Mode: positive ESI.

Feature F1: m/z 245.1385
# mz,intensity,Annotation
81.0702,107,C6H9+
83.0493,202,C5H7O+
93.0699,169,C7H9+
95.0492,152,C6H7O+
95.0855,120,C7H11+
97.0649,127,C6H9O+
99.0441,169,C5H7O2+
101.0599,142,C5H9O2+
107.0856,143,C8H11+
109.0650,118,C7H9O+
111.0442,360,C6H7O2+
119.0857,112,C9H11+
123.0804,134,C8H11O+
129.0547,189,C6H9O3+
133.1013,107,C10H13+
136.0757,219,
151.0757,111,C9H11O2+ loss of C3H10O3
155.0704,1000,C8H11O3+ loss of C4H10O2
173.0812,431,C8H13O4+ loss of C4H8O
210.1210,161,
228.1311,117,
245.1353,409,
Assignment: The ion is C12H21O5+. This scan alone may not settle the call. (p = 0.95). RT 274 s.

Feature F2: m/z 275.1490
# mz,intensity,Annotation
79.0544,51,C6H7+
89.0598,45,C4H9O2+
95.0492,396,C6H7O+
99.0440,45,C5H7O2+
109.0647,23,
110.0602,55,
113.0596,44,C6H9O2+
117.0910,103,C6H13O2+
123.0440,189,C7H7O2+
135.0804,21,
135.1015,196,C6H15O3+
141.0546,1000,C7H9O3+
167.0704,216,
185.0809,37,
229.1219,26,
240.1311,20,
Assignment: Ion C13H23O6+, likely [M+H]+ of C13H22O6; structure open. (p = 0.84). RT 324 s.

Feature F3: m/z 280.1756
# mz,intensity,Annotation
83.0493,36,
89.0597,144,C4H9O2+
101.0597,128,C5H9O2+
103.0754,21,
111.0441,155,C6H7O2+
117.0910,578,C6H13O2+
129.0546,80,C6H9O3+
135.1015,674,C6H15O3+
147.0651,25,
155.0703,290,
157.0861,21,
173.0809,1000,
187.0965,34,
227.1278,126,C12H19O4+ loss of 2 H2O + NH3
245.1384,83,C12H21O5+ loss of H2O + NH3
263.1493,66,C12H23O6+ loss of NH3
Assignment: Ion C12H26NO6+, likely [M+NH4]+ of C12H22O6; structure open. (p = 0.99). RT 326 s.

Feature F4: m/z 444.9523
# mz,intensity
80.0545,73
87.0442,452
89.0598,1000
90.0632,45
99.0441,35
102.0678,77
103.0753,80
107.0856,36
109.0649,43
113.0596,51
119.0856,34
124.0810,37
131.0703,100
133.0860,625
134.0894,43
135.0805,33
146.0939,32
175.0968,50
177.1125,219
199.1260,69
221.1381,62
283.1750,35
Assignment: Small ions: 133.0860 C6H13O3+, 131.0703 C6H11O3+, 113.0596 C6H9O2+, 103.0753 C5H11O2+, 89.0598 C4H9O2+, 87.0442 C4H7O2+. RT 366 s.

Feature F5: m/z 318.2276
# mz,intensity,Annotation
85.0649,85,C5H9O+
93.0699,92,C7H9+
95.0856,70,C7H11+
97.0648,89,C6H9O+
99.0441,151,C5H7O2+
107.0856,60,C8H11+
109.0649,113,C7H9O+
113.0597,78,C6H9O2+
123.0804,186,C8H11O+
125.0598,134,C7H9O2+
125.0961,157,C8H13O+
133.1012,130,C10H13+
135.0806,100,C9H11O+
141.0910,64,C8H13O2+
151.1118,209,C10H15O+
167.0704,344,C9H11O3+
169.1223,180,C10H17O2+
175.1119,181,
191.1430,84,C13H19O+
215.1433,109,C15H19O+
233.1538,353,C15H21O2+ loss of CH11NO3
251.1644,1000,C15H23O3+ loss of CH9NO2
Assignment: Ion C16H32NO5+, likely [M+NH4]+ of C16H28O5; structure open. (p = 0.90). RT 388 s.

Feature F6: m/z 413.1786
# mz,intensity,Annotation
93.0701,21,C7H9+
95.0854,19,C7H11+
105.0698,19,C8H9+
107.0855,31,C8H11+
109.0649,20,C7H9O+
119.0855,25,C9H11+
121.1012,24,C9H13+
133.1014,19,C10H13+
145.1012,28,C11H13+
147.1170,45,C11H15+
155.0707,27,C8H11O3+
159.1166,29,C12H15+
169.0476,31,C6H10NaO4+
173.0814,45,C8H13O4+
195.0630,22,C8H12NaO4+
201.1641,38,C15H21+
241.1047,186,C10H18NaO5+
267.1199,86,C12H20NaO5+
291.1569,281,C15H24NaO4+
341.1404,170,
378.1590,19,
413.1784,1000,C18H30NaO9+ (precursor)
Assignment: Ion C18H30NaO9+, likely [M+Na]+ of C18H30O9; structure open. This ion alone may not settle the call. (p = 0.86). RT 393 s.

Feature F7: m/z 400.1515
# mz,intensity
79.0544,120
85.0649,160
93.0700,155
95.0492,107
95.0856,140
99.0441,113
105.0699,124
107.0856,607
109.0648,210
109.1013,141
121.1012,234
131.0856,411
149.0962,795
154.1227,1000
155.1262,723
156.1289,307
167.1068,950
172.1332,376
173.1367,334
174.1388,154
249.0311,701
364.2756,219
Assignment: Small ions: 172.1332 C9H18NO2+, 167.1068 C10H15O2+, 154.1227 C9H16NO+, 149.0962 C10H13O+, 131.0856 C10H11+, 121.1012 C9H13+, 109.1013 C8H13+, 109.0648 C7H9O+, 107.0856 C8H11+, 105.0699 C8H9+, 99.0441 C5H7O2+, 95.0856 C7H11+, 95.0492 C6H7O+, 93.0700 C7H9+, 85.0649 C5H9O+, 79.0544 C6H7+. RT 567 s.

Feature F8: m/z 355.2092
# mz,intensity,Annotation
81.0701,84,C6H9+
85.0649,81,C5H9O+
93.0700,91,C7H9+
95.0491,56,C6H7O+
95.0856,139,C7H11+
99.0440,65,C5H7O2+
107.0856,129,C8H11+
109.0649,55,C7H9O+
109.1013,86,C8H13+
111.0804,66,C7H11O+
121.1012,65,C9H13+
123.0805,65,C8H11O+
131.1065,64,C7H15O2+
133.1012,54,C10H13+
137.0963,54,C9H13O+
149.0597,60,C9H9O2+
163.0754,91,C10H11O2+
164.0788,67,
213.0912,61,
228.1148,117,
279.0417,164,
355.2108,1000,C17H32NaO6+ (precursor)
Assignment: Ion C17H32NaO6+, likely [M+Na]+ of C17H32O6; structure open. This ion alone may not settle the call. (p = 0.70). RT 573 s.

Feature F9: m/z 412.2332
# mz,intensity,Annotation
81.0700,76,C6H9+
85.0649,149,C5H9O+
89.0597,78,C4H9O2+
93.0699,114,C7H9+
95.0492,57,C6H7O+
95.0856,61,C7H11+
107.0856,113,C8H11+
109.0649,49,C7H9O+
133.0859,45,C6H13O3+
135.0805,76,C9H11O+
149.0598,89,C9H9O2+
149.1325,44,C11H17+
153.0911,236,C9H13O2+
154.1227,50,C9H16NO+
166.1591,57,C11H20N+
168.1383,76,C10H18NO+
182.1540,1000,C11H20NO+
186.1488,66,C10H20NO2+
200.1645,423,C11H22NO2+
212.1646,145,C12H22NO2+
376.2846,99,
394.2955,184,
Assignment: Tentative composition C21H34NO7+. (p = 0.72). RT 580 s.

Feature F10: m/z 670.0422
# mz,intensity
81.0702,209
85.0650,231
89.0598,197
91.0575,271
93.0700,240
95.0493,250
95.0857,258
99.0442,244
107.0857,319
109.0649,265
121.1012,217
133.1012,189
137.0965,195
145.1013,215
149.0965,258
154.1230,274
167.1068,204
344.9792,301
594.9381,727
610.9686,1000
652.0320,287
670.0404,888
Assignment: Neutral losses: H2O to 652.0320, C3H9N to 610.9686. Small ions: 167.1068 C10H15O2+, 154.1230 C9H16NO+, 149.0965 C10H13O+, 145.1013 C11H13+, 137.0965 C9H13O+, 133.1012 C10H13+, 121.1012 C9H13+, 109.0649 C7H9O+, 107.0857 C8H11+, 99.0442 C5H7O2+, 95.0857 C7H11+, 95.0493 C6H7O+, 93.0700 C7H9+, 89.0598 C4H9O2+, 85.0650 C5H9O+, 81.0702 C6H9+. RT 597 s.

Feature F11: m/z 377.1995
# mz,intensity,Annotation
81.0701,268,C6H9+
83.0494,55,C5H7O+
83.0857,254,C6H11+
85.0649,33,
93.0699,49,C7H9+
95.0856,519,C7H11+
97.1012,68,C7H13+
105.0006,1000,C3H5O2S+
107.0856,61,C8H11+
109.0649,36,
109.1013,409,C8H13+
121.1012,35,
123.1169,130,C9H15+
125.0961,51,C8H13O+
155.1068,43,C9H15O2+
165.1640,139,C12H21+
173.1173,61,C9H17O3+
177.0218,271,C6H9O4S+
183.1745,566,C12H23O+
195.0322,112,C6H11O5S+
201.1849,33,
255.1957,160,C15H27O3+
Assignment: Tentative composition C18H33O6S+. (p = 0.71). RT 598 s.

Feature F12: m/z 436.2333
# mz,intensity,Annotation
79.0545,54,C6H7+
81.0701,65,C6H9+
85.0650,54,C5H9O+
93.0700,156,C7H9+
95.0492,66,C6H7O+
95.0856,80,C7H11+
105.0335,100,C7H5O+
107.0856,99,C8H11+
109.0649,46,C7H9O+
109.1012,82,C8H13+
119.0856,55,C9H11+
121.1011,49,C9H13+
133.1013,90,C10H13+
135.0805,88,C9H11O+
149.0599,136,C9H9O2+
153.0911,760,C9H13O2+
163.0755,211,C10H11O2+
167.1070,52,C10H15O2+
175.1119,229,C12H15O+
209.1173,1000,C12H17O3+
359.0132,59,
391.0404,85,
Assignment: Tentative composition C23H34NO7+. (p = 0.52). RT 620 s.

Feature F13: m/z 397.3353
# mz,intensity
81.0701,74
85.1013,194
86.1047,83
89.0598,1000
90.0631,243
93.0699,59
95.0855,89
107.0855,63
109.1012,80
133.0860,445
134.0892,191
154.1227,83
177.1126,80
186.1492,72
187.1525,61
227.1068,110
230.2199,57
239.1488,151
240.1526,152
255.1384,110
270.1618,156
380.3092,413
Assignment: Tentatively 2-[2-[2-[2-(2-decoxyethoxy)ethoxy]ethoxy]ethoxy]ethanol, CCCCCCCCCCOCCOCCOCCOCCOCCO or a related isomer (C20H42O6, [M+NH4]+). Likely class: Organooxygen compounds. What was isolated is the M+1 isotope of that ion. (p = 0.52). RT 628 s.

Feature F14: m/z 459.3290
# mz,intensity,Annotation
85.0649,28,C5H9O+
85.1013,59,C6H13+
105.0336,22,C7H5O+
107.0856,70,C8H11+
108.0888,32,
109.0650,24,C7H9O+
121.1010,22,C9H13+
131.0858,23,C10H11+
149.0962,63,C10H13O+
150.0997,30,
163.0755,72,C10H11O2+
164.0790,42,
167.1068,72,C10H15O2+
168.1104,38,
203.0837,60,
204.0872,39,
229.1801,491,C13H25O3+
243.1959,87,C14H27O3+
276.1143,21,
277.1150,29,
414.3204,24,
459.3300,1000,C23H48NaO7+ (precursor)
Assignment: Tentatively CCCCCCCCCCCOCCOCCOCCOCCOCCOCCO or a related isomer (C23H48O7, [M+Na]+). Likely class: Organooxygen compounds. This ion alone may not settle the call. (p = 0.51). RT 639 s.

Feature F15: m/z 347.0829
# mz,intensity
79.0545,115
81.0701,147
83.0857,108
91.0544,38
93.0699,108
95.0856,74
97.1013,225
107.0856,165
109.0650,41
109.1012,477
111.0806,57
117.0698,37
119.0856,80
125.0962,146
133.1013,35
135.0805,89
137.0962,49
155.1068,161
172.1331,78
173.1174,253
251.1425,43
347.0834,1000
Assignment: Tentative formulas, best first: C14H20ClN2O4S+ (score 0.18, explains 97%). Small ions: 137.0962 C9H13O+, 135.0805 C9H11O+, 133.1013 C10H13+, 125.0962 C8H13O+, 119.0856 C9H11+, 117.0698 C9H9+, 111.0806 C7H11O+, 109.1012 C8H13+, 109.0650 C7H9O+, 107.0856 C8H11+, 97.1013 C7H13+, 95.0856 C7H11+, 93.0699 C7H9+, 91.0544 C7H7+, 83.0857 C6H11+, 81.0701 C6H9+, 79.0545 C6H7+. RT 649 s.

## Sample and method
Source given for the study: environmental samples
MS platform: Q Exactive
Study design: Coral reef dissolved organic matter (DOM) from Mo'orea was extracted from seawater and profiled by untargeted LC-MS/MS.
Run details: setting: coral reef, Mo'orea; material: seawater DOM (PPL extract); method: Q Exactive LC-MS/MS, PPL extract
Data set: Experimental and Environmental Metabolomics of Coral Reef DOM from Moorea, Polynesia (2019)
